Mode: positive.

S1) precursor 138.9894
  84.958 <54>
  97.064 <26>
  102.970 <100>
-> Probably not a sample metabolite as such: calcium adduct ion, CaCH7O5+. A better scan would help confirm this. Estimated probability 0.83. It comes off at 101 s.

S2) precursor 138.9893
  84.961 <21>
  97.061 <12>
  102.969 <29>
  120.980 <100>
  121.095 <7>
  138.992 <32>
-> Probably not a sample metabolite as such: calcium adduct ion, CaCH7O5+. A better scan would help confirm this. Estimated probability 0.81. It comes off at 104 s.

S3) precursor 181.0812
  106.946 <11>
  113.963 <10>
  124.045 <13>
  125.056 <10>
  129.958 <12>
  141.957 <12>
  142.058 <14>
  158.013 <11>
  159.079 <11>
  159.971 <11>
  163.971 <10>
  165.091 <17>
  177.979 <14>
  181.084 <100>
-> Tentative composition C8H14NaO3+. Another ion of the same compound would help confirm this. Much of the strong signal is not assigned to this ion. It comes off at 103 s.

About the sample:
Mass spectrometer: maXis
Method: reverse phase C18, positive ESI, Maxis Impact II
Run type: blank
Project: Lululemon clothes study
